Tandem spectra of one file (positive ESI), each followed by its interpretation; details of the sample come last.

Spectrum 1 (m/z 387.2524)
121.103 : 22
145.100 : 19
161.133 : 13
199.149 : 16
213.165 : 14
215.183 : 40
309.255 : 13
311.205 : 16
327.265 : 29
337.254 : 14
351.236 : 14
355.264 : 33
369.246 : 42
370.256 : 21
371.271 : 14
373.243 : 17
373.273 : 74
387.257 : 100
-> The ion is C24H35O4+. A better scan would help confirm this. It comes off at 5.8 min.

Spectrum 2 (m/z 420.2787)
91.057 : 21 <C4H11S+>
121.101 : 32 <C9H13+>
123.116 : 21 <C9H15+>
135.118 : 36 <C10H15+>
183.138 : 24 <C11H19O2+>
201.162 : 23 <C15H21+>
251.237 : 41 <C17H31O+>
277.220 : 38 <C15H33O2S+>
305.253 : 26 <C17H37O2S+>
313.214 : 21
339.231 : 32
340.234 : 33 <C19H34NO2S+ (C2H8O3 lost)>
357.247 : 52 <C20H37O3S+ (CH5NO2 lost)>
375.190 : 28
402.270 : 29 <C21H40NO4S+ (H2O lost)>
403.253 : 69 <C21H39O5S+ (NH3 lost)>
418.268 : 55
420.276 : 100 <precursor>
-> Likely formula C21H41NO5S ([M+H]+, ion C21H42NO5S+). A better scan would help confirm this. It comes off at 5.7 min.

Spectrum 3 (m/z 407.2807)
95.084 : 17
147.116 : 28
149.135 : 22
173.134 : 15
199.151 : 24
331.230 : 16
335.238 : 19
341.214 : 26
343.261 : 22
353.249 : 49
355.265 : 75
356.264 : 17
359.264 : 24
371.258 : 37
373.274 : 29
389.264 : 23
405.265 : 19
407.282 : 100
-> Tentative composition C24H39O5+. It comes off at 5.7 min.

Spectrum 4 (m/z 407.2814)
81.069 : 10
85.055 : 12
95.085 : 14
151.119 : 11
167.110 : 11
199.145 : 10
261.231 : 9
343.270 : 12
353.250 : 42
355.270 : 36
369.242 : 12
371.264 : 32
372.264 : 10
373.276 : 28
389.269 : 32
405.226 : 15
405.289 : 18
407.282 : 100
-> The ion is C24H39O5+. A better scan would help confirm this. It comes off at 5.7 min.

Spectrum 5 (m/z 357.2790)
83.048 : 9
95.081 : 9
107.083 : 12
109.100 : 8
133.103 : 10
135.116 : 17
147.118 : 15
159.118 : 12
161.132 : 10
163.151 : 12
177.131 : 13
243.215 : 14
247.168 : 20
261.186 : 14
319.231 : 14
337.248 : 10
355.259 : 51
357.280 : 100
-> The ion is C24H37O2+. It comes off at 5.8 min.

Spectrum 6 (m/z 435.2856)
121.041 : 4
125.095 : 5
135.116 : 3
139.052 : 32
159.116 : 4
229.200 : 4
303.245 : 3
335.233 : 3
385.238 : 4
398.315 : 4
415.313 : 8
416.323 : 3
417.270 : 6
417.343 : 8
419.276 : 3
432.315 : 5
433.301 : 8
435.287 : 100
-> Tentative composition C27H40NaO3+. This ion alone may not settle the call. It comes off at 5.9 min.

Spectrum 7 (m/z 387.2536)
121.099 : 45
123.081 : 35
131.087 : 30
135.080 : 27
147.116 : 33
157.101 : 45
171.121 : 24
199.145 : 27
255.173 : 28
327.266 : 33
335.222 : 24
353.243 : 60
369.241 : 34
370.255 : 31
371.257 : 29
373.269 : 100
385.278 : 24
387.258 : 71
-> Mass differences fit H2O to 369.241. Formula: undetermined. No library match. It comes off at 5.8 min.

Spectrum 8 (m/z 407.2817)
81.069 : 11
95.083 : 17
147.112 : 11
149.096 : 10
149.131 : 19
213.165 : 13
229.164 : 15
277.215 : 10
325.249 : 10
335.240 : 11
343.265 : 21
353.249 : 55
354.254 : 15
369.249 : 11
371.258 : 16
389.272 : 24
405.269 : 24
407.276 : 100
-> Mass differences fit H2O to 389.272, 2 H2O to 371.258, 3 H2O to 353.249, CH2O2 + H2O to 343.265. Formula: undetermined. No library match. It comes off at 5.7 min.

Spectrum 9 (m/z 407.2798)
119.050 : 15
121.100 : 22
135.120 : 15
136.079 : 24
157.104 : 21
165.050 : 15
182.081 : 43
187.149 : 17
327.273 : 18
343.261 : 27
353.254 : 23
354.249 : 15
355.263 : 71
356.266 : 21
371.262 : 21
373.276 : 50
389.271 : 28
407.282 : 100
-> Tentative composition C24H39O5+. It comes off at 5.8 min.

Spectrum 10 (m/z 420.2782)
81.068 : 15
109.105 : 12
122.028 : 29
129.068 : 12 <C10H9+>
131.086 : 12 <C10H11+>
135.117 : 13 <C10H15+>
139.112 : 14 <C9H15O+>
147.120 : 20
161.133 : 19 <C12H17+>
277.220 : 13
295.231 : 24
321.235 : 12
357.251 : 13
400.304 : 20
402.264 : 36 <C24H36NO4+ (H2O lost)>
403.249 : 39 <C24H35O5+ (NH3 lost)>
418.334 : 16
420.277 : 100 <precursor>
-> Tentative composition C24H38NO5+. A better scan would help confirm this. It comes off at 5.8 min.

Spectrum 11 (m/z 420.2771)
95.083 : 28
109.101 : 15 <C8H13+>
122.030 : 17
123.118 : 17 <C9H15+>
251.237 : 15 <C17H31O+>
263.236 : 20 <C18H31O+>
277.211 : 21
305.248 : 32
306.248 : 25 <C16H36NO2S+>
339.235 : 31 <C20H35O2S+ (CH7NO3 lost)>
342.756 : 15
355.270 : 24
357.247 : 25 <C20H37O3S+ (CH5NO2 lost)>
402.264 : 23 <C21H40NO4S+ (H2O lost)>
403.252 : 23 <C21H39O5S+ (NH3 lost)>
418.255 : 25
418.310 : 17
420.276 : 100 <precursor>
-> Likely formula C21H41NO5S ([M+H]+, ion C21H42NO5S+). A better scan would help confirm this. It comes off at 5.7 min.

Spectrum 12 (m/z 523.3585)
81.071 : 42 <C6H9+>
99.080 : 35 <C6H11O+>
119.086 : 37 <C9H11+>
151.113 : 30 <C10H15O+>
171.099 : 33
265.184 : 35 <C13H29O3S+>
277.214 : 37
293.211 : 40 <C18H29O3+>
295.226 : 40 <C18H31O3+>
355.271 : 35
487.348 : 45 <C29H47N2O4+ (H4S lost)>
503.327 : 33
505.307 : 31
505.363 : 42
507.380 : 45
520.352 : 64
521.350 : 100
523.357 : 64 <precursor>
-> The ion is C29H51N2O4S+. This ion alone may not settle the call. It comes off at 5.8 min.

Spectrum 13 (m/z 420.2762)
95.068 : 13
122.028 : 16
163.110 : 18
171.122 : 15
207.180 : 13
217.147 : 17
275.200 : 13 <C18H27O2+>
277.215 : 23 <C18H29O2+>
295.229 : 26
323.255 : 15 <C20H35O3+ (C4H3NO2 lost)>
340.267 : 13 <C23H34NO+ (CH4O4 lost)>
341.273 : 25
356.262 : 13
402.266 : 25 <C24H36NO4+ (H2O lost)>
403.244 : 23 <C24H35O5+ (NH3 lost)>
403.280 : 14
418.316 : 13
420.278 : 100 <precursor>
-> Tentative composition C24H38NO5+. A better scan would help confirm this. It comes off at 5.8 min.

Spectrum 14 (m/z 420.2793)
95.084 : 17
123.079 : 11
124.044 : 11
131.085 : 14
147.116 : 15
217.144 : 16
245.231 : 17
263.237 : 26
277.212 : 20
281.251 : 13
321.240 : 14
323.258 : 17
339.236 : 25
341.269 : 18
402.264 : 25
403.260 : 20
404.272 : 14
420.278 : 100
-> Tentative composition C24H38NO5+. A better scan would help confirm this. It comes off at 5.8 min.

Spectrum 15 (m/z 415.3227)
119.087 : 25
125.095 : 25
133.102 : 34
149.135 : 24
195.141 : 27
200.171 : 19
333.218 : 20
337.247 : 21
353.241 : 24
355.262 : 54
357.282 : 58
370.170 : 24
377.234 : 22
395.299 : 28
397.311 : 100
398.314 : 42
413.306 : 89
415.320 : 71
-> Tentative composition C27H43O3+. It comes off at 5.7 min.

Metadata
Organism: Mus musculus
Acquired on: maXis
Study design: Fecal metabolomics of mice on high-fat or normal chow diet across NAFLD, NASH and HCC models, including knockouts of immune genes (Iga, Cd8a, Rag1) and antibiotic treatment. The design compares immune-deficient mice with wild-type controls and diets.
Sample metadata: material: feces; health: NASH, obesity, CD8KO; time: 6 months; extract: ethanol-water (9:1); strain: C57Bl/6; treatment: high-fat diet; antibiotics: none; method: reverse phase C18, ESI positive, maXis Impact HD; genotype: Cd8a knockout
Project: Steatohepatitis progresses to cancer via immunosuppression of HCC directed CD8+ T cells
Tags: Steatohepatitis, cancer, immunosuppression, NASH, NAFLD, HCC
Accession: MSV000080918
